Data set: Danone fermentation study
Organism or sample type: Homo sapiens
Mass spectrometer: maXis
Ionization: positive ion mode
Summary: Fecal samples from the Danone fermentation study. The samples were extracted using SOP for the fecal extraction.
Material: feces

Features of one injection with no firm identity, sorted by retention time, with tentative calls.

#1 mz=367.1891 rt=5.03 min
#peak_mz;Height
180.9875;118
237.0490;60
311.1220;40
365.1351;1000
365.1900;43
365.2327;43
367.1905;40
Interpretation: Best ion formula, uncertain: C16H32O7P+. This scan alone may not settle the call. Some main peaks are unassigned, so the spectrum may be mixed.

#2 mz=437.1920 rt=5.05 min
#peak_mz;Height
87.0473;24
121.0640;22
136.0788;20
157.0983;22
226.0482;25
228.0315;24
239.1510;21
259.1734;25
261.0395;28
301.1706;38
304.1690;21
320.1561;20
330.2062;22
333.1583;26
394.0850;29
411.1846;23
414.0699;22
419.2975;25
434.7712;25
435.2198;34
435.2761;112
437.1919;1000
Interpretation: Best ion formula, uncertain: C24H30NaO6+. This scan alone may not settle the call.

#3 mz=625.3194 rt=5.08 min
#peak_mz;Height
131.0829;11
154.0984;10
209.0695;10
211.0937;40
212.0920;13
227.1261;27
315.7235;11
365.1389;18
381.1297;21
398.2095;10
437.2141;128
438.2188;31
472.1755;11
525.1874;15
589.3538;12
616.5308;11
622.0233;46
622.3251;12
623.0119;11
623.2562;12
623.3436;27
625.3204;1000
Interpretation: Best ion formula, uncertain: C30H50NaO12+.
Ranked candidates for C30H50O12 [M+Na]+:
CC(CC(=O)O)OC1OC(COC(=O)C(C)(C)C)C(OC(=O)C(C)(C)C)C(OC(=O)C(C)(C)C)C1OC(=O)C(C)(C)C: 0.10
other: 0.90
Assigned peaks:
625.3204: precursor
365.1389: C13H26NaO10+
211.0937: C9H16NaO4+

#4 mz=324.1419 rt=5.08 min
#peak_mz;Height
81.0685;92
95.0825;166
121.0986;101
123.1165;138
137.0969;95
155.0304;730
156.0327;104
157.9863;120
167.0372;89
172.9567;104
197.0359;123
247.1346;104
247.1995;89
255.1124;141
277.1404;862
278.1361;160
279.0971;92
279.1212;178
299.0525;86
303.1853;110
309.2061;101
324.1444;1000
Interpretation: Precursor loses CH2O2 to 278.1361. By mass alone: 123.1165 C9H15+. No formula scored well. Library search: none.

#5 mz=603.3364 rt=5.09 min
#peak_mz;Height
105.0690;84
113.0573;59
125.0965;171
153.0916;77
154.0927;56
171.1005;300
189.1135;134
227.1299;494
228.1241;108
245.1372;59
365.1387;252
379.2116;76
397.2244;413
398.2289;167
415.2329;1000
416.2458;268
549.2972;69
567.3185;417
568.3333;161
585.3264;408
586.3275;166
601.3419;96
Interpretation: Composition C30H51O12+; not identified further. This scan alone may not settle the call.

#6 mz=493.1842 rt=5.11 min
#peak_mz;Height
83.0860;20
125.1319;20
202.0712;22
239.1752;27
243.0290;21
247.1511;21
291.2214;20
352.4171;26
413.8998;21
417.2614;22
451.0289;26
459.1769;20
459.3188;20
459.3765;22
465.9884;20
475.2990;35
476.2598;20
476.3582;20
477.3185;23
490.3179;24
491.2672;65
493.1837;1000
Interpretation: By mass alone: 125.1319 C9H17+, 83.0860 C6H11+. No formula scored well. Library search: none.

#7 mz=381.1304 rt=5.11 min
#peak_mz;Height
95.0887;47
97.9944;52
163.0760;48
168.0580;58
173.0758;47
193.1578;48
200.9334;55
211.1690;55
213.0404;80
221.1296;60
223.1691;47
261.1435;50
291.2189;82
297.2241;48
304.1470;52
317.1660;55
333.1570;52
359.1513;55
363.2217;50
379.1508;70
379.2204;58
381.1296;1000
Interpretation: Best ion formula, uncertain: C20H22NaO6+. This scan alone may not settle the call.

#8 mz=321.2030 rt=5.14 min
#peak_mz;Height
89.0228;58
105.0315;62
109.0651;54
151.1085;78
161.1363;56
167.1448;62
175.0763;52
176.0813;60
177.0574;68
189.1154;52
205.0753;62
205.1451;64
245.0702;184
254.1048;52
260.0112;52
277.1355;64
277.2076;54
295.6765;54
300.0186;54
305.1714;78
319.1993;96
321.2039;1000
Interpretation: Best ion formula, uncertain: C17H30NaO4+. This ion alone may not settle the call.

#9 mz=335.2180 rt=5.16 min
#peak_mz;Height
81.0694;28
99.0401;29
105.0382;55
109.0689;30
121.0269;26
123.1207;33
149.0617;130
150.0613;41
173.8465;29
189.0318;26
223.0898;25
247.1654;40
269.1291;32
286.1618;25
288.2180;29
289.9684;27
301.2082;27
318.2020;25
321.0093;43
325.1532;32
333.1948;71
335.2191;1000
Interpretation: By mass alone: 81.0694 C6H9+. No formula scored well. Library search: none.

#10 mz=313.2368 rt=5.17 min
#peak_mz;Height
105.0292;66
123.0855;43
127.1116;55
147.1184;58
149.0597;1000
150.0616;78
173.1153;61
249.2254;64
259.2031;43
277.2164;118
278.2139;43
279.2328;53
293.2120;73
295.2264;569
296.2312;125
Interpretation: Best ion formula, uncertain: C18H33O4+. This scan alone may not settle the call.
Assigned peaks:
295.2264: C18H31O3+
277.2164: C18H29O2+
149.0597: C9H9O2+
127.1116: C8H15O+

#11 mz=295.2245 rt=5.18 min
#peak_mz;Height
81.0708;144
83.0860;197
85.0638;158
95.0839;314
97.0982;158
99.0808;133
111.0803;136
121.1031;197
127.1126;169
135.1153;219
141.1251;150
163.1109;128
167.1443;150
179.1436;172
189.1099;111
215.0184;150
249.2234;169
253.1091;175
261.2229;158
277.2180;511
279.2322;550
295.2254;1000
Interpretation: By mass alone: 99.0808 C6H11O+, 83.0860 C6H11+. No formula scored well. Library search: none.

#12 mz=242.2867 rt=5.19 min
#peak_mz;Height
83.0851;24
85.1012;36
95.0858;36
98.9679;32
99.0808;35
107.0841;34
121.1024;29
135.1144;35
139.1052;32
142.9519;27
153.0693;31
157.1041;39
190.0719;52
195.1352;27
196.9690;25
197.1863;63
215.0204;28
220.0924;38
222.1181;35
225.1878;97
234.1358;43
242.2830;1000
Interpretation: No formula scored well. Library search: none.

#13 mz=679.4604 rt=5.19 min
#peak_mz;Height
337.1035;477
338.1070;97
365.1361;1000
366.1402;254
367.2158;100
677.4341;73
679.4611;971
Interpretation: Best ion formula, uncertain: C33H68NaO12+. This ion alone may not settle the call.

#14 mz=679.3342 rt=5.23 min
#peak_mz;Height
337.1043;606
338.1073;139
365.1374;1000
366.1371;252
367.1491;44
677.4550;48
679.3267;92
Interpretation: Best ion formula, uncertain: C33H52NaO13+. This ion alone may not settle the call.
Assigned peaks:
679.3267: precursor
365.1374: C22H21O5+

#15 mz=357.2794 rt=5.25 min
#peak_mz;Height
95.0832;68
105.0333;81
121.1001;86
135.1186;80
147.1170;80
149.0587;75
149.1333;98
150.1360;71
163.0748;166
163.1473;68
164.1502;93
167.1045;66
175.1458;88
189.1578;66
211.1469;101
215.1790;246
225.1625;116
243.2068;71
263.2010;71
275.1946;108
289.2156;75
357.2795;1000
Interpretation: Best ion formula, uncertain: C24H37O2+.

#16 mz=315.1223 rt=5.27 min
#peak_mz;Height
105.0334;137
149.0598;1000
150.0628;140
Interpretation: Tentatively Diethylene glycol dibenzoate, O=C(OCCOCCOC(=O)c1ccccc1)c1ccccc1 (C18H18O5, [M+H]+).
Ranked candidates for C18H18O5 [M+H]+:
Diethylene glycol dibenzoate, O=C(OCCOCCOC(=O)c1ccccc1)c1ccccc1: 0.62
other: 0.38
Assigned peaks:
149.0598: C9H9O2+
105.0334: C7H5O+

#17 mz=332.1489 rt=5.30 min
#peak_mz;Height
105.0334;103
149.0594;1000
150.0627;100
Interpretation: Likely Diethylene glycol dibenzoate, O=C(OCCOCCOC(=O)c1ccccc1)c1ccccc1 or a close isomer (C18H18O5, [M+NH4]+). Class: Benzene and substituted derivatives.
Ranked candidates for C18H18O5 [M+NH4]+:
Diethylene glycol dibenzoate, O=C(OCCOCCOC(=O)c1ccccc1)c1ccccc1: 0.49
other: 0.51
Assigned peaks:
149.0594: C9H9O2+
105.0334: C7H5O+

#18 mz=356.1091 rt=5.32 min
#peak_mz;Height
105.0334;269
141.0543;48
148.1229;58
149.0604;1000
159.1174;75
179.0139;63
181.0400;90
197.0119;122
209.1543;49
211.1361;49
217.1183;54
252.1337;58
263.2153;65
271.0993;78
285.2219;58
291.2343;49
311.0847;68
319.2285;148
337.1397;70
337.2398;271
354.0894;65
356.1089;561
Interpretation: Formula candidates: C15H19FN3O4S+ (64% of fragment height). If right, neutral C15H18FN3O4S, [M+H]+. If C15H19FN3O4S+: fragment formulas: 311.0847 C14H16FN2O3S+, 271.0993 C13H19O4S+, 217.1183 C9H17N2O4+, 179.0139 C9H4FO3+, 149.0604 C6H10FO3+, 141.0543 C7H9O3+. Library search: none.

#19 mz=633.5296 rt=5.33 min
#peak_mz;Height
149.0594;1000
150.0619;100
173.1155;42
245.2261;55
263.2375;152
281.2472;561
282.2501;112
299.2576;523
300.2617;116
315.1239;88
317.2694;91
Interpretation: Best ion formula, uncertain: C36H73O8+.
Assigned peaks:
317.2694: C18H37O4+
299.2576: C18H35O3+
281.2472: C18H33O2+
263.2375: C18H31O+
245.2261: C18H29+
149.0594: C9H9O2+

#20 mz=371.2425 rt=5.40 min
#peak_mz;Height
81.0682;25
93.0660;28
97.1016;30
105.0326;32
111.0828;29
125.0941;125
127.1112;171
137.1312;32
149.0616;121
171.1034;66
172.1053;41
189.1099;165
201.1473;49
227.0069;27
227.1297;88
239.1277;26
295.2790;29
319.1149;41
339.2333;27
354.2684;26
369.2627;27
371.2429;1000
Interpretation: Best ion formula, uncertain: C20H35O6+. This scan alone may not settle the call.

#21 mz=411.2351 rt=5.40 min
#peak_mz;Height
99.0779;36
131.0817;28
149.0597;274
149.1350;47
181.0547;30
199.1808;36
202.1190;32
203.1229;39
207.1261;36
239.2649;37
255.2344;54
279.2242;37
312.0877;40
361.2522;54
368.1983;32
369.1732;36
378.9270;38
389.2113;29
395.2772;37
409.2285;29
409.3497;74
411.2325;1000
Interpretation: Best ion formula, uncertain: C20H36NaO7+. This ion alone may not settle the call.

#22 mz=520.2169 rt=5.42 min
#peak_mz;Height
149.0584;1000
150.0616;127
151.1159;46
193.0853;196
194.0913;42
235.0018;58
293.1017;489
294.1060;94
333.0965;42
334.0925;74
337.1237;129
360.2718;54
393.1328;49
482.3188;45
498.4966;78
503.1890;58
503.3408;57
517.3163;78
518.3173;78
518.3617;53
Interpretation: Best ion formula, uncertain: C26H34NO10+. This scan alone may not settle the call.
Assigned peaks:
503.1890: C26H31O10+
393.1328: C23H21O6+
334.0925: C16H16NO7+
333.0965: C17H17O7+
293.1017: C15H17O6+
193.0853: C11H13O3+
149.0584: C9H9O2+
